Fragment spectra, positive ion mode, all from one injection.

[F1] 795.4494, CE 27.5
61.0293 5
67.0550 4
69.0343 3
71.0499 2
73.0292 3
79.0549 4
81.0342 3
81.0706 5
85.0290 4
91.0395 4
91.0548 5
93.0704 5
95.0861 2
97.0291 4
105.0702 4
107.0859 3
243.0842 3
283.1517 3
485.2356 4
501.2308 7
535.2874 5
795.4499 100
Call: Tentative composition C40H68NaO14+.

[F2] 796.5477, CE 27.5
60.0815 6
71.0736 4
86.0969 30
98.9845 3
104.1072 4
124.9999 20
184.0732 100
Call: Likely formula C44H78NO9P ([M+H]+, ion C44H79NO9P+). Likely class: Glycerophospholipids.

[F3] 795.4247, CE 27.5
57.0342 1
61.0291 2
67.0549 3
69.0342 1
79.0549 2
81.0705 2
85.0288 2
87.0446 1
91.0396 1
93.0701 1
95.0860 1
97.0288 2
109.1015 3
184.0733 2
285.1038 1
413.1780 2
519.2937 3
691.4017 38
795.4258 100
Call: By mass alone: 109.1015 C8H13+, 97.0288 C5H5O2+.

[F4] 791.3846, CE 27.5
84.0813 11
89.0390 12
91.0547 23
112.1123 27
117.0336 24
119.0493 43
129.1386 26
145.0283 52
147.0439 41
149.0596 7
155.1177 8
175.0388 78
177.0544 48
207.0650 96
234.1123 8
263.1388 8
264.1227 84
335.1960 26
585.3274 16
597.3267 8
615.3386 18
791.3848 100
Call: By mass alone: 129.1386 C7H17N2+, 112.1123 C7H14N+, 91.0547 C7H7+. Possible markers: 91.0547 (benzyl or tropylium).

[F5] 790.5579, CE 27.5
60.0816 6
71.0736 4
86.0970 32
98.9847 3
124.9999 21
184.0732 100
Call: Tentatively the lipid PC 34:2;O2 (C42H80NO10P, [M+H]+).

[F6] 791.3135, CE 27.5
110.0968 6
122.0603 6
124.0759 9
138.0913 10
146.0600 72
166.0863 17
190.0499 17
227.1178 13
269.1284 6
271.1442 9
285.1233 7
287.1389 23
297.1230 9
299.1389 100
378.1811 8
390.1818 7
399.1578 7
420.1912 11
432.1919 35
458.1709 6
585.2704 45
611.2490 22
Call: Neutral losses: C6H12O6 to 611.2490. By mass alone: 166.0863 C9H12NO2+, 138.0913 C8H12NO+, 124.0759 C7H10NO+.

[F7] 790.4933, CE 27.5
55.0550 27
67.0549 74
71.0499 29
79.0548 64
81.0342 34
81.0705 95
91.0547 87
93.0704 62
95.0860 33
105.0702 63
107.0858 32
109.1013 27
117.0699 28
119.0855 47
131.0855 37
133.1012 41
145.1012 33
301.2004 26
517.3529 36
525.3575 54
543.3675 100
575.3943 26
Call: By mass alone: 105.0702 C8H9+, 93.0704 C7H9+, 91.0547 C7H7+. Possible markers: 91.0547 (benzyl or tropylium).

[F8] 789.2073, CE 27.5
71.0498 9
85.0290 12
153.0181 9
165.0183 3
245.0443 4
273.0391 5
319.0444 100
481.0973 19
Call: Tentatively CC1OC(Oc2c(-c3cc(O)c(O)c(O)c3)oc3cc(O)cc(O)c3c2=O)C(OC2OC(CO)C(O)C(OC3OC(CO)C(O)C(O)C3O)C2O)C(O)C1O or a related isomer (C33H40O22, [M+H]+). Likely class: Flavonoids.

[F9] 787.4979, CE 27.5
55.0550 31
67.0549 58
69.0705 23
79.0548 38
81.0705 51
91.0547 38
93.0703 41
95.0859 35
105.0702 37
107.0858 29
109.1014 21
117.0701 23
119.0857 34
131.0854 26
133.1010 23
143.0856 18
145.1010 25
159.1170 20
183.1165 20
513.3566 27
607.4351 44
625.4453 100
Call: Neutral losses: C6H10O5 to 625.4453, C6H12O6 to 607.4351. By mass alone: 105.0702 C8H9+, 93.0703 C7H9+, 91.0547 C7H7+. Possible markers: 91.0547 (benzyl or tropylium).

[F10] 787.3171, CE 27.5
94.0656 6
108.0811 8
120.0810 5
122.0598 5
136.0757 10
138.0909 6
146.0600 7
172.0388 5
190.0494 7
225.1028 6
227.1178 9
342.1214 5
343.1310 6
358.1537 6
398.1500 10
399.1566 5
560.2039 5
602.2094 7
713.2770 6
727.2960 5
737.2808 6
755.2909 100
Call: Neutral losses: CH4O to 755.2909. By mass alone: 136.0757 C8H10NO+, 108.0811 C7H10N+, 94.0656 C6H8N+.

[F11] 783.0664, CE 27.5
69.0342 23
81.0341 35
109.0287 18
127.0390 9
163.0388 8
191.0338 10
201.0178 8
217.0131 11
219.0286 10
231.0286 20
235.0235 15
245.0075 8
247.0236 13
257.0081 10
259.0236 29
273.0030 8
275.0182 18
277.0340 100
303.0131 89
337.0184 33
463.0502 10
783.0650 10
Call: Likely formula C34H22O22 ([M+H]+, ion C34H23O22+). Likely class: Tannins.

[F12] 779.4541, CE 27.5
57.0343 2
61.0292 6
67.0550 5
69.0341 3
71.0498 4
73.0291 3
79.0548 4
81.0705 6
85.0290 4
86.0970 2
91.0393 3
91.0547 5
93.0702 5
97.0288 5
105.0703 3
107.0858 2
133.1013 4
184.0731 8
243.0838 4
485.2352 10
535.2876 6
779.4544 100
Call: By mass alone: 97.0288 C5H5O2+, 93.0702 C7H9+, 91.0547 C7H7+. Possible markers: 91.0547 (benzyl or tropylium).

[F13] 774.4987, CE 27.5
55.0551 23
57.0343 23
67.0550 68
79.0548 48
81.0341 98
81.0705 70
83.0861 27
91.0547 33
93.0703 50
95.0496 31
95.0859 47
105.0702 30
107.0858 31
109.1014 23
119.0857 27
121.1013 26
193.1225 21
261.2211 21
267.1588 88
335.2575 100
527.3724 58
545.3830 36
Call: By mass alone: 95.0859 C7H11+, 93.0703 C7H9+, 91.0547 C7H7+. Possible markers: 91.0547 (benzyl or tropylium).

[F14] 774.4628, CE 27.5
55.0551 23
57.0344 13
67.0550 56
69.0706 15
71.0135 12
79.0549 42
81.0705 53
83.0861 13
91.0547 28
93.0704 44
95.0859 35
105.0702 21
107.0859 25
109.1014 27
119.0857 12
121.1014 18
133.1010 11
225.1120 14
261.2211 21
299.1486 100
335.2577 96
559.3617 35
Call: By mass alone: 95.0859 C7H11+, 93.0704 C7H9+, 91.0547 C7H7+. Possible markers: 91.0547 (benzyl or tropylium).

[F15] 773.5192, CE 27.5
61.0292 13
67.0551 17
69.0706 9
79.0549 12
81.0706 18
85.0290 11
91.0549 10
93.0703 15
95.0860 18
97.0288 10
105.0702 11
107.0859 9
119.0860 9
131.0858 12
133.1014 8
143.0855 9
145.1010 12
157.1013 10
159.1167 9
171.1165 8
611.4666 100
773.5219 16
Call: Neutral losses: C6H10O5 to 611.4666. By mass alone: 145.1010 C11H13+, 95.0860 C7H11+, 93.0703 C7H9+.

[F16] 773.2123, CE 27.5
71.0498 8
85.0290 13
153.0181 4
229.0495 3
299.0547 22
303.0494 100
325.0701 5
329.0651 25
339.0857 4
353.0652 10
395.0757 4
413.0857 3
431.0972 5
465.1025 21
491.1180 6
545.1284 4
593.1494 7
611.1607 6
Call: Tentatively CC1OC(Oc2c(-c3ccc(O)c(O)c3)oc3cc(OC4OC(CO)C(O)C(O)C4O)cc(O)c3c2=O)C(OC2OC(CO)C(O)C(O)C2O)C(O)C1O or a related isomer (C33H40O21, [M+H]+). Likely class: Flavonoids.

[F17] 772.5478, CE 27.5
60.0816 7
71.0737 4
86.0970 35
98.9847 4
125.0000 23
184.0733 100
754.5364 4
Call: Likely the lipid PC 34:3;O (C42H78NO9P, [M+H]+).

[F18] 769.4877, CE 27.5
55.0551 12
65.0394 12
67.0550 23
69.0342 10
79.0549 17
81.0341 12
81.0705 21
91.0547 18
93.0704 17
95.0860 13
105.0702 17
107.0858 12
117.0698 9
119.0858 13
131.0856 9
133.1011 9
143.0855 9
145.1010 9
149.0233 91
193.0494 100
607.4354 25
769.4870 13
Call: Neutral losses: C6H10O5 to 607.4354. By mass alone: 105.0702 C8H9+, 93.0704 C7H9+, 91.0547 C7H7+. Possible markers: 91.0547 (benzyl or tropylium).

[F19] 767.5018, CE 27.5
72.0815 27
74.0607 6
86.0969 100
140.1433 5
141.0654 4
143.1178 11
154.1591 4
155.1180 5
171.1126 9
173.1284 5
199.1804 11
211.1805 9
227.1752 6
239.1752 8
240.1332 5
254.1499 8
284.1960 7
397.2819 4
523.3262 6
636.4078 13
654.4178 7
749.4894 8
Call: Tentative composition C37H67N8O9+.

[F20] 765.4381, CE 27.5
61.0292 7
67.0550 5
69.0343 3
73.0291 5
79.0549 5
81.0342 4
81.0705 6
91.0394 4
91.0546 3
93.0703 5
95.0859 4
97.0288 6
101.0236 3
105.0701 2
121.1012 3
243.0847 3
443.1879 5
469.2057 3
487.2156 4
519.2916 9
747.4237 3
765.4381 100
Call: Likely formula C39H66O13 ([M+Na]+, ion C39H66NaO13+).

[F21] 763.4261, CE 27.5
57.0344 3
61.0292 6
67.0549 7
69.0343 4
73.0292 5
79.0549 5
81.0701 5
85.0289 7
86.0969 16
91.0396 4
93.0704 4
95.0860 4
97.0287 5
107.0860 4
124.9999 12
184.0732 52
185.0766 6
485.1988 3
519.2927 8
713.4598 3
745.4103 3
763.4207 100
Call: By mass alone: 86.0969 C5H12N+, 85.0289 C4H5O2+, 81.0701 C6H9+.

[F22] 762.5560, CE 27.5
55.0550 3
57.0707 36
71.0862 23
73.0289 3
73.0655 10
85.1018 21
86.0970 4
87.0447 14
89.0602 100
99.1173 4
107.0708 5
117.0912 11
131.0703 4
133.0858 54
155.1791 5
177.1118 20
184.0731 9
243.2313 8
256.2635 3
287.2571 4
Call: Likely formula C37H76O14 ([M+NH4]+, ion C37H80NO14+). Likely class: Organooxygen compounds.
Structure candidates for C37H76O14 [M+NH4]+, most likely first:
  CCCCCCCCCCCOCCOCCOCCOCCOCCOCCOCCOCCOCCOCCOCCOCCOCCO (0.46)
  not listed (0.54)
